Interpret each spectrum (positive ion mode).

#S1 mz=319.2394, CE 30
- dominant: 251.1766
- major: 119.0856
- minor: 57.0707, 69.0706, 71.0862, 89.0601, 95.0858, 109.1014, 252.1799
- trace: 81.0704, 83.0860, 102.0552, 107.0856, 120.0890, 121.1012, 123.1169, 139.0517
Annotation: Precursor loses C5H8 to 251.1766. Small ions: 119.0856 C9H11+, 109.1014 C8H13+, 95.0858 C7H11+, 89.0601 C4H9O2+, 69.0706 C5H9+. No formula scored well. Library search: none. The spectrum may be mixed. Eluted at 529 s.

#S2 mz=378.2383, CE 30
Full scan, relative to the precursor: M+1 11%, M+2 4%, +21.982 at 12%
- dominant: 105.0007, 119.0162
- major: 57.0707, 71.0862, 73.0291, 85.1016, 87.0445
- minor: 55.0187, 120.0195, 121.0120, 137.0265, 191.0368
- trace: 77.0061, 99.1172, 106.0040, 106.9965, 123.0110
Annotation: Small ions: 87.0445 C4H7O2+, 85.1016 C6H13+, 73.0291 C3H5O2+, 71.0862 C5H11+. No formula scored well. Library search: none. Eluted at 544 s.

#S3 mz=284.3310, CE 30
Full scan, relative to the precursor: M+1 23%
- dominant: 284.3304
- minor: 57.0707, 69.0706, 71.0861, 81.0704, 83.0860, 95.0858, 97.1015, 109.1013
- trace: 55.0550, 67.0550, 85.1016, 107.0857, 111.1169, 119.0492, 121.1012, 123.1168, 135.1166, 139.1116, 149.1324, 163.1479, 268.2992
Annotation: Best ion formula, uncertain: C19H42N+. Eluted at 534 s.

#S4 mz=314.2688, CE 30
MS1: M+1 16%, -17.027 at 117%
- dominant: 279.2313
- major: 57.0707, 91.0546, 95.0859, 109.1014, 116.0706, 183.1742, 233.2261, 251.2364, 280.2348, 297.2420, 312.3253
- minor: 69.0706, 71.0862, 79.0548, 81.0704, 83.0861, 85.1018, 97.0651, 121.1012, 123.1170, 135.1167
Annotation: Ion C18H36NO3+, likely [M+NH4]+ of C18H32O3; structure open. (p = 0.87). Eluted at 542 s.
Peak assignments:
  m/z 297.2420 C18H33O3+ (NH3 lost)
  m/z 279.2313 C18H31O2+ (H2O + NH3 lost)
  m/z 251.2364 C17H31O+ (CH5NO2 lost)
  m/z 233.2261 C17H29+ (CH7NO3 lost)
  m/z 183.1742 C12H23O+ (C6H13NO2 lost)
  m/z 135.1167 C10H15+ (C8H21NO3 lost)
  m/z 121.1012 C9H13+ (C9H23NO3 lost)
  m/z 109.1014 C8H13+
  m/z 97.0651 C6H9O+
  m/z 95.0859 C7H11+
  m/z 91.0546 C7H7+
  m/z 85.1018 C6H13+
  m/z 83.0861 C6H11+
  m/z 81.0704 C6H9+
  m/z 79.0548 C6H7+
  m/z 71.0862 C5H11+
  m/z 69.0706 C5H9+
  m/z 57.0707 C4H9+

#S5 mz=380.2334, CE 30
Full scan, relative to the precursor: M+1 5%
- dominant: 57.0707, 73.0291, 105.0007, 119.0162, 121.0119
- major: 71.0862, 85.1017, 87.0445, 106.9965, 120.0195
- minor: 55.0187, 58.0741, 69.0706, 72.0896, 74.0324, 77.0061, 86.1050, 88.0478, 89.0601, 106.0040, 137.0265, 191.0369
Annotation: Small ions: 89.0601 C4H9O2+, 87.0445 C4H7O2+, 85.1017 C6H13+, 73.0291 C3H5O2+, 71.0862 C5H11+. No formula scored well. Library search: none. Eluted at 541 s.

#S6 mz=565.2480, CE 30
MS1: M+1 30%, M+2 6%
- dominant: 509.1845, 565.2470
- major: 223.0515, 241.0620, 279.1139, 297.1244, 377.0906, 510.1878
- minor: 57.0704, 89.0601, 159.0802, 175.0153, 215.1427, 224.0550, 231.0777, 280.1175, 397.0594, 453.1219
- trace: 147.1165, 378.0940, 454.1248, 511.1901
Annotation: Small ions: 89.0601 C4H9O2+, 57.0704 C4H9+. No formula scored well. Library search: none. Eluted at 541 s.

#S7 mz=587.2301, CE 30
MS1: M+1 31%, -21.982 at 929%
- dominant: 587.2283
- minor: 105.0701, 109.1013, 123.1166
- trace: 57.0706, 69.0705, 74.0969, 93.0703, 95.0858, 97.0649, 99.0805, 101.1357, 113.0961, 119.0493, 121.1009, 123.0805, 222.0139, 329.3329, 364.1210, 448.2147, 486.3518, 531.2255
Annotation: Small ions: 123.0805 C8H11O+, 121.1009 C9H13+, 113.0961 C7H13O+, 109.1013 C8H13+, 105.0701 C8H9+, 99.0805 C6H11O+, 97.0649 C6H9O+, 95.0858 C7H11+, 93.0703 C7H9+, 74.0969 C4H12N+, 69.0705 C5H9+. No formula scored well. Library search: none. Eluted at 535 s.

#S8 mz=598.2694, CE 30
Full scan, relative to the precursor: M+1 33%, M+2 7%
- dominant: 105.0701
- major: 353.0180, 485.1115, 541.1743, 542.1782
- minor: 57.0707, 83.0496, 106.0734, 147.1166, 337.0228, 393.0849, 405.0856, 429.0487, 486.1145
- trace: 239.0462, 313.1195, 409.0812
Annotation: Small ions: 105.0701 C8H9+, 83.0496 C5H7O+. No formula scored well. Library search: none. Eluted at 526 s.

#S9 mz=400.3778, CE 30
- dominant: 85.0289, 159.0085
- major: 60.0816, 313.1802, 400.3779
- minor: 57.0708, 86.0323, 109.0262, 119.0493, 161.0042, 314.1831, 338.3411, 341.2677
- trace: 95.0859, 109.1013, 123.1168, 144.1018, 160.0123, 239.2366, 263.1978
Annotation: Best ion formula, uncertain: C24H50NO3+. This spectrum alone may not be enough to confirm it. (p = 0.62) The spectrum may be mixed. Eluted at 543 s.
Peak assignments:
  m/z 400.3779 precursor
  m/z 338.3411 C22H44NO+ (C2H6O2 lost)
  m/z 85.0289 C4H5O2+
  m/z 60.0816 C3H10N+
  m/z 57.0708 C4H9+

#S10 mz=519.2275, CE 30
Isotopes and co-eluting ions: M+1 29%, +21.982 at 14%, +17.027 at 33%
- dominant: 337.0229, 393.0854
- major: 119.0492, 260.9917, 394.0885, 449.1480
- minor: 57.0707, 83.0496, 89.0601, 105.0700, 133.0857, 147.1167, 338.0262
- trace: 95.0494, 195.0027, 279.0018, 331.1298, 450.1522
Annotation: Small ions: 147.1167 C11H15+, 105.0700 C8H9+, 89.0601 C4H9O2+, 83.0496 C5H7O+. No formula scored well. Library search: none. Eluted at 528 s.

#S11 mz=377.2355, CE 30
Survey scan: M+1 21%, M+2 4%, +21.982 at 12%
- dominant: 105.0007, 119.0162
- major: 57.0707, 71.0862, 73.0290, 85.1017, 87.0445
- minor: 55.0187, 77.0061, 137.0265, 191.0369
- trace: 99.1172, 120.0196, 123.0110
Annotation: Ion C19H37O5S+, likely [M+H]+ of C19H36O5S; structure open. (p = 0.89). Eluted at 533 s.
Peak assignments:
  m/z 191.0369 C7H11O4S+ (C12H26O lost)
  m/z 137.0265 C4H9O3S+
  m/z 119.0162 C4H7O2S+
  m/z 105.0007 C3H5O2S+
  m/z 87.0445 C4H7O2+
  m/z 85.1017 C6H13+
  m/z 77.0061 C2H5OS+
  m/z 73.0290 C3H5O2+
  m/z 71.0862 C5H11+
  m/z 57.0707 C4H9+
  m/z 55.0187 C3H3O+

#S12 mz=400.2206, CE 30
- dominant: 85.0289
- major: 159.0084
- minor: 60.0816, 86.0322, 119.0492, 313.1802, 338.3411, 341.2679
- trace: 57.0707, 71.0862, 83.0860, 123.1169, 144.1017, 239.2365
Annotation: Small ions: 85.0289 C4H5O2+. Often a marker: 85.0289 (the acylcarnitine marker); isomers are possible. Tentative formulas, best first: C20H31N3NaO4+ 0.25. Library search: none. The spectrum may be mixed. Eluted at 533 s.

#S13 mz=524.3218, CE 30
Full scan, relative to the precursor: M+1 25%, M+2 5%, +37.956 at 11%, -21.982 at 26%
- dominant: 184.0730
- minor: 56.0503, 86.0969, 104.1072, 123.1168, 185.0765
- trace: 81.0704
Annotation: Small ions: 104.1072 C5H14NO+. No formula scored well. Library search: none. Eluted at 537 s.

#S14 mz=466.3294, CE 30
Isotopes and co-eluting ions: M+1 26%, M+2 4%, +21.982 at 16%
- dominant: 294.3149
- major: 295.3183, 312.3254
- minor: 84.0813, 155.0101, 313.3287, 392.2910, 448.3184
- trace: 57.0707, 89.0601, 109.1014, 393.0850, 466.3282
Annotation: The ion is C23H49NO6P+. Eluted at 526 s.

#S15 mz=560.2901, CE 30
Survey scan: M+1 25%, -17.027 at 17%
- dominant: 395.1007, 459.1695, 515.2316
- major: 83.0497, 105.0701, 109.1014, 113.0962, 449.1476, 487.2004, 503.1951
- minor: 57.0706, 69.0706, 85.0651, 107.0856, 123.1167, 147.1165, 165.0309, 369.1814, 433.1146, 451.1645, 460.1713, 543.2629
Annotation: Small ions: 147.1165 C11H15+, 113.0962 C7H13O+, 109.1014 C8H13+, 107.0856 C8H11+, 105.0701 C8H9+, 85.0651 C5H9O+, 83.0497 C5H7O+, 69.0706 C5H9+. No formula scored well. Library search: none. Eluted at 536 s.

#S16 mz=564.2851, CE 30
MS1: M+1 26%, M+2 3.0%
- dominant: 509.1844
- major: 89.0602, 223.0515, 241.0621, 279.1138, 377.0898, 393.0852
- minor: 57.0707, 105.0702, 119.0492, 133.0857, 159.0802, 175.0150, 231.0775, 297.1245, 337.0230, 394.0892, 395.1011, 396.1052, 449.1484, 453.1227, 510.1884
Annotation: Small ions: 105.0702 C8H9+, 89.0602 C4H9O2+. Often a marker: 89.0602 (polyethylene glycol unit); isomers are possible. No formula scored well. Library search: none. Eluted at 526 s.

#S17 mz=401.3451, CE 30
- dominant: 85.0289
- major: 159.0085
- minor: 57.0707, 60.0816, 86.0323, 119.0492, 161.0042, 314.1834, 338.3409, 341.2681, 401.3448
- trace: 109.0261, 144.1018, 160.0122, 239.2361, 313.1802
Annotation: The ion is C23H46NO4+. Likely class: Fatty Acyls. The selected precursor is its M+1 isotope peak. (p = 0.97) The spectrum may be mixed. Eluted at 545 s.

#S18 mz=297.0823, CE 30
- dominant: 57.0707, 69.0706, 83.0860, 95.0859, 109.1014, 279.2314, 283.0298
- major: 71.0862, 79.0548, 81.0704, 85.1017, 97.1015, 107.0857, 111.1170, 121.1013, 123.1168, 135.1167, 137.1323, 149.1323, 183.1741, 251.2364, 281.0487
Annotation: Small ions: 95.0859 C7H11+, 85.1017 C6H13+, 83.0860 C6H11+, 81.0704 C6H9+, 79.0548 C6H7+, 71.0862 C5H11+, 69.0706 C5H9+. No formula scored well. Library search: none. The spectrum may be mixed. Eluted at 542 s.

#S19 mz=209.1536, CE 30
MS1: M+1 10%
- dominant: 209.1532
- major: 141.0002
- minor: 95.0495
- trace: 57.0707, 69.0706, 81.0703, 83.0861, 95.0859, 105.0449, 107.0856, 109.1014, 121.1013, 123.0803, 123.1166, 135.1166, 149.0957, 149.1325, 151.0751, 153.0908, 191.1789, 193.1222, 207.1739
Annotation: Ion C13H21O2+, likely [M+H]+ of C13H20O2; structure open. (p = 0.85). Eluted at 532 s.
Peak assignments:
  m/z 209.1532 precursor
  m/z 193.1222 C12H17O2+ (CH4 lost)
  m/z 153.0908 C9H13O2+ (C4H8 lost)
  m/z 151.0751 C9H11O2+ (C4H10 lost)
  m/z 149.1325 C11H17+ (C2H4O2 lost)
  m/z 149.0957 C10H13O+ (C3H8O lost)
  m/z 135.1166 C10H15+ (C3H6O2 lost)
  m/z 123.0803 C8H11O+ (C5H10O lost)
  m/z 121.1013 C9H13+ (C4H8O2 lost)
  m/z 109.1014 C8H13+ (C5H8O2 lost)
  m/z 107.0856 C8H11+ (C5H10O2 lost)
  m/z 95.0859 C7H11+ (C6H10O2 lost)
  m/z 95.0495 C6H7O+ (C7H14O lost)
  m/z 83.0861 C6H11+ (C7H10O2 lost)
  m/z 81.0703 C6H9+ (C7H12O2 lost)
  m/z 69.0706 C5H9+ (C8H12O2 lost)
  m/z 57.0707 C4H9+ (C9H12O2 lost)

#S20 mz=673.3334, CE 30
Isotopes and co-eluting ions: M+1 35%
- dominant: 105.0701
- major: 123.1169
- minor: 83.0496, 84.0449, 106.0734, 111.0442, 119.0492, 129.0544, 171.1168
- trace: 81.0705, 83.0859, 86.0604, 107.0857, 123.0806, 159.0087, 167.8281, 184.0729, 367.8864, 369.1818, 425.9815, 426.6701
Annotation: Small ions: 111.0442 C6H7O2+, 105.0701 C8H9+, 84.0449 C4H6NO+. Tentative formulas, best first: C35H49N2O11+ 0.34. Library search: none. Eluted at 538 s.

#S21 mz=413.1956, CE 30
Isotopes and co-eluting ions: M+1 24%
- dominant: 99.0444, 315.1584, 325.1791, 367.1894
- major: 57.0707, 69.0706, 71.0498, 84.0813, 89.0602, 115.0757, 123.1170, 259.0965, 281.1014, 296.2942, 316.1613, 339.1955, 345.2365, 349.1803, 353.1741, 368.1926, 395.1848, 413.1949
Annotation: Precursor loses H2O to 395.1848, CH2O2 + H2O to 349.1803, C2H2O3 to 339.1955. Small ions: 115.0757 C6H11O2+, 99.0444 C5H7O2+, 89.0602 C4H9O2+, 84.0813 C5H10N+, 71.0498 C4H7O+, 69.0706 C5H9+. Often a marker: 89.0602 (polyethylene glycol unit), 84.0813 (lysine or pipecolate immonium); isomers are possible. No formula scored well. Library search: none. Eluted at 543 s.

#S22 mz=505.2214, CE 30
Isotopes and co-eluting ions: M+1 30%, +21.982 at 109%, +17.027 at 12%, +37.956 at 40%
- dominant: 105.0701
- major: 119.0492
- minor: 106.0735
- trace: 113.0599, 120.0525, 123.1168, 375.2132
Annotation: Tentative formulas, best first: C22H37N2O9S+ 0.53. Top candidate: [M+H]+ of C22H36N2O9S. If C22H37N2O9S+: fragment formulas: 119.0492 C8H7O+, 105.0701 C8H9+. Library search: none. Eluted at 533 s.

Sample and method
Species: Cricetulus griseus
Acquired on: Thermo Q Exactive Orbitrap
Sample metadata: extract: acidified chloroform/methanol (1:2); material: Golgi membrane from CHO cells; chromatography: Reversed phase; ACQUITY BEH C8 column (2.1 × 100 mm, 1.7 µm); Golgi membrane sample
Project: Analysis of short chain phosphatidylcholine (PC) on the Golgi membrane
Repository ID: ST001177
